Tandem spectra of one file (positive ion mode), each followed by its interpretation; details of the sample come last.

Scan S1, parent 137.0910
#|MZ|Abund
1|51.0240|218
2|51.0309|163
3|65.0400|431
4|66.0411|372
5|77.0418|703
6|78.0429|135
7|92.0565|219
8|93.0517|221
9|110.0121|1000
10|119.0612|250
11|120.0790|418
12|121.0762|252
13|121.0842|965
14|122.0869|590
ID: No confident match or formula. RT 37.5 min.

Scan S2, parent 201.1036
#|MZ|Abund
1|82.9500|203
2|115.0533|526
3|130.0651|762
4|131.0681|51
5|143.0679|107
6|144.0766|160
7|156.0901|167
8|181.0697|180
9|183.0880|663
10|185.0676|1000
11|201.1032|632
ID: Tentative composition C12H13N2O+. This ion alone may not settle the call. Much of the strong signal is not assigned to this ion. RT 36.3 min.

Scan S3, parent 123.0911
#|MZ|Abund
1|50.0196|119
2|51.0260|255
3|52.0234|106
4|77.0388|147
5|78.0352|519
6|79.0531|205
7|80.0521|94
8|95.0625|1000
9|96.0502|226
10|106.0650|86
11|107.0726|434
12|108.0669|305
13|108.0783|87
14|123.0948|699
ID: By mass alone: 106.0650 C7H8N+, 77.0388 C6H5+. RT 36.7 min.

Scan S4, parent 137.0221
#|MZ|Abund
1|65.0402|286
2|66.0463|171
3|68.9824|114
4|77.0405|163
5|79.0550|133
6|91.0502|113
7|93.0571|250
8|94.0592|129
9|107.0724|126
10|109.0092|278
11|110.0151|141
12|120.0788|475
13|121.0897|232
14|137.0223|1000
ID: Unknown. RT 37.5 min.

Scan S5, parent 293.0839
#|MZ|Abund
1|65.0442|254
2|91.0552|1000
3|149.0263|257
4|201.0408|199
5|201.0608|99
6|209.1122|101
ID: By mass alone: 91.0552 C7H7+. Often a marker: 91.0552 (benzyl or tropylium); isomers are possible. Candidate ion formulas, none certain: C9H18NaO9+ (score 0.09, explains 57%). RT 37.0 min.

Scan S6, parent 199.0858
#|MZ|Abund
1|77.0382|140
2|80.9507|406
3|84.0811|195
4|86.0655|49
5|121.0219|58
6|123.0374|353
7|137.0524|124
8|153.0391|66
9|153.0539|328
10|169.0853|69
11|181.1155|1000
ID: By mass alone: 84.0811 C5H10N+, 77.0382 C6H5+. Often a marker: 84.0811 (lysine or pipecolate immonium); isomers are possible. RT 36.0 min.

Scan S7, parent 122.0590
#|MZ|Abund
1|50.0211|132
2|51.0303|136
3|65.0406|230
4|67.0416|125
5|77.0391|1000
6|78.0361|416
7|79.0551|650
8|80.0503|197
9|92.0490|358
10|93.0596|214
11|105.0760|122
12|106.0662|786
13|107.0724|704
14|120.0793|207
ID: Tentative composition C7H8NO+. This spectrum alone may not be enough to confirm it. RT 37.5 min.

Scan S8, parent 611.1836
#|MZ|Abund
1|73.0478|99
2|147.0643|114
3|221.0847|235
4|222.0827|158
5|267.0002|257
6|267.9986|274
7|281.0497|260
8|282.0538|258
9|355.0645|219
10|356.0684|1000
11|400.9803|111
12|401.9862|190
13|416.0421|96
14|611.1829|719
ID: Reads as siloxane background ion. Estimated probability 0.95. RT 36.1 min.

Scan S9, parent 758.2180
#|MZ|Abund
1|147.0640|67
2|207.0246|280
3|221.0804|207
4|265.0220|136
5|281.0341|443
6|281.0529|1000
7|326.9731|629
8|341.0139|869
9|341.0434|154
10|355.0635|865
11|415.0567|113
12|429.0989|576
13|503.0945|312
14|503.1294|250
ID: Reads as siloxane background ion. A better scan would help confirm this. Estimated probability 0.91. RT 36.6 min.

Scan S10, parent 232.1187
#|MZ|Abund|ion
1|70.0642|116|C4H8N+
2|70.0691|218|
3|71.0498|78|C4H7O+
4|77.0406|27|
5|80.9469|110|
6|84.0814|84|C5H10N+
7|110.0633|97|
8|154.0891|76|
9|160.1145|117|
10|214.1064|494|C10H16NO4+ (loss of H2O)
11|232.1175|1000|C10H18NO5+ precursor
ID: Tentative composition C10H18NO5+. Estimated probability 0.69. RT 36.1 min.

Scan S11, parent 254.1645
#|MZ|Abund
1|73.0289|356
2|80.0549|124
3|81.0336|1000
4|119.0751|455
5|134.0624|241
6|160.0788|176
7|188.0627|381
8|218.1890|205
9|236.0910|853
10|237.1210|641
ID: Precursor loses HCl to 218.1890. RT 36.8 min.

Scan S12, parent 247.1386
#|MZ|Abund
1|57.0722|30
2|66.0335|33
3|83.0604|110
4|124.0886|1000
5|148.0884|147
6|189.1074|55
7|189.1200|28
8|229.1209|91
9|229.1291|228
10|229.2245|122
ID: Precursor loses H2O to 229.1291. By mass alone: 83.0604 C4H7N2+. RT 37.1 min.

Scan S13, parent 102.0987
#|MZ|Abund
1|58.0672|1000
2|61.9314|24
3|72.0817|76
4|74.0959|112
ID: Not annotated. RT 37.5 min.

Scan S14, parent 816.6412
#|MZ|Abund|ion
1|82.9488|30|
2|87.0443|31|C4H7O2+
3|89.0575|31|
4|799.4134|47|
5|799.6103|215|C42H87O13+ (loss of NH3)
6|816.6386|1000|C42H90NO13+ precursor
ID: Tentative composition C42H90NO13+. Estimated probability 0.56. RT 37.2 min.
Structure candidates for C42H86O13 [M+NH4]+, most likely first: 37% CCCCCCCCCCCCCCCCCCOCCOCCOCCOCCOCCOCCOCCOCCOCCOCCOCCOCCO; 63% something else

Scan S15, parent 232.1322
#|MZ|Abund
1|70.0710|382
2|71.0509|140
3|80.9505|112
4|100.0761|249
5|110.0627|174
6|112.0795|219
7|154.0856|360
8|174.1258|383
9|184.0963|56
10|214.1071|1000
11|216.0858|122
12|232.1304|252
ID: Tentative composition C14H18NO2+. Much of the strong signal is not assigned to this ion. RT 36.9 min.

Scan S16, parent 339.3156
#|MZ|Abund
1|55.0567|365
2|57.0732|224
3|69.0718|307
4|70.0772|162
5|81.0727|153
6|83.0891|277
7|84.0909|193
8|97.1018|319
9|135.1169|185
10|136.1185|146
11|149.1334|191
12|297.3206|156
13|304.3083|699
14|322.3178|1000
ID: By mass alone: 135.1169 C10H15+, 97.1018 C7H13+. RT 36.4 min.

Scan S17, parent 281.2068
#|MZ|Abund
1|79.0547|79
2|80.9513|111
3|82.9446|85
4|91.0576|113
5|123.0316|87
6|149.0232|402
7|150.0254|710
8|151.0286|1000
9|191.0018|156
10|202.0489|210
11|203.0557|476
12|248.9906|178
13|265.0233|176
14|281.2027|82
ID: By mass alone: 79.0547 C6H7+. RT 36.0 min.

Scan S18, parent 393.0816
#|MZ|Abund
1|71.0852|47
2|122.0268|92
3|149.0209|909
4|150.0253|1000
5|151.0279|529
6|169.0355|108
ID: Not annotated. RT 36.1 min.

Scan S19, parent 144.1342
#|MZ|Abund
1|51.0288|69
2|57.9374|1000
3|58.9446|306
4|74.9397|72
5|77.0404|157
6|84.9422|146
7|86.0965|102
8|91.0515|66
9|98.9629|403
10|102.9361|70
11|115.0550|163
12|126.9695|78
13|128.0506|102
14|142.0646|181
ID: Not annotated. RT 37.3 min.

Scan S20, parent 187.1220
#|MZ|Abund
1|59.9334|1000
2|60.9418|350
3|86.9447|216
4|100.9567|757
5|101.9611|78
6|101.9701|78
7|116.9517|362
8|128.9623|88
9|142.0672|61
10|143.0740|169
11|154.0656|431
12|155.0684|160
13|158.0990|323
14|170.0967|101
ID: Tentative composition C12H15N2+. Much of the strong signal is not assigned to this ion. RT 36.6 min.

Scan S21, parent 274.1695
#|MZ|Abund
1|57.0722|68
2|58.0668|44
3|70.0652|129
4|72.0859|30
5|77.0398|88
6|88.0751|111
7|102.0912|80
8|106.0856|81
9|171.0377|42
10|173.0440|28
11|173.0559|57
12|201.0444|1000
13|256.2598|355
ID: By mass alone: 88.0751 C4H10NO+, 70.0652 C4H8N+. RT 36.6 min.

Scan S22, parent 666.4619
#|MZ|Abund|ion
1|198.8617|43|
2|329.0680|27|
3|385.1410|208|
4|386.1373|119|
5|440.2072|127|
6|441.2204|127|C19H39O7P2+
7|442.1977|32|
8|498.2755|473|C22H46NO7P2+
9|553.3460|249|C27H55O7P2+
10|554.3396|249|C26H54NO7P2+
11|609.3952|149|
12|610.3945|336|
13|610.4169|265|
14|666.4624|1000|C34H70NO7P2+ precursor
ID: Tentative composition C34H70NO7P2+. Estimated probability 0.51. RT 37.2 min.

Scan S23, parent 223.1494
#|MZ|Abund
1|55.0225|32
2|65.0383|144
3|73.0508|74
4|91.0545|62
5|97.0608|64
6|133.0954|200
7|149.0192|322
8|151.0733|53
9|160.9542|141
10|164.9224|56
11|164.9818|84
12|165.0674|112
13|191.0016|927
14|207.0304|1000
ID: By mass alone: 91.0545 C7H7+, 65.0383 C5H5+. RT 37.5 min.

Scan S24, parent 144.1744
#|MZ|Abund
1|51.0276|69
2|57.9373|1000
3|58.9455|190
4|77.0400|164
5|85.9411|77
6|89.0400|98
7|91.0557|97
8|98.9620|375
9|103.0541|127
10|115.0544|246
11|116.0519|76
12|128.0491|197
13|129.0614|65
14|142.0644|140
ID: No confident match or formula. RT 36.8 min.

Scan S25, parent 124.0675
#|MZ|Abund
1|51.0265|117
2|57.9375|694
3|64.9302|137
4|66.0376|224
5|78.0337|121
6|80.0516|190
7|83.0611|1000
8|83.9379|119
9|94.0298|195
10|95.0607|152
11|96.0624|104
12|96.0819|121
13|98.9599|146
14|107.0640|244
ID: Not annotated. RT 37.2 min.

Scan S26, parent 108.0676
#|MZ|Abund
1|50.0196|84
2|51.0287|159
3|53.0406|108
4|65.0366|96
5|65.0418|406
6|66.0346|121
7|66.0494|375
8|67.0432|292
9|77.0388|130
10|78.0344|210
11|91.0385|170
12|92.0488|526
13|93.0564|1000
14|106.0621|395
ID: By mass alone: 78.0344 C5H4N+, 77.0388 C6H5+, 66.0346 C4H4N+. RT 36.8 min.

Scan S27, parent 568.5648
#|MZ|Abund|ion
1|88.0774|5|
2|256.2587|6|
3|283.2639|61|C18H35O2+
4|284.2955|143|C18H38NO+
5|302.2978|7|
6|302.3174|7|
7|311.2921|152|
8|312.3263|84|C20H42NO+
9|330.3375|10|C20H44NO2+
10|568.5667|1000|C36H74NO3+ precursor
ID: The ion is C36H74NO3+. Class: Fatty Acyls. Estimated probability 0.99. RT 36.0 min.

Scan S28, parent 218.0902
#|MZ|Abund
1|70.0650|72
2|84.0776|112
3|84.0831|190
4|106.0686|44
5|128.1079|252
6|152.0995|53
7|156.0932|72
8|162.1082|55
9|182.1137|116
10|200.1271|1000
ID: Precursor loses HCl to 182.1137. By mass alone: 70.0650 C4H8N+. RT 37.4 min.

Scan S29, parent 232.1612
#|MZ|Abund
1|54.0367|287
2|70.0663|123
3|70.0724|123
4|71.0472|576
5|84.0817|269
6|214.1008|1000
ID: Unassigned. RT 36.3 min.

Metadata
Source given for the study: vinegar
Acquired on: Agilent 5977B,  TripleTOF5600
Sample: material: commercial vinegar
Title: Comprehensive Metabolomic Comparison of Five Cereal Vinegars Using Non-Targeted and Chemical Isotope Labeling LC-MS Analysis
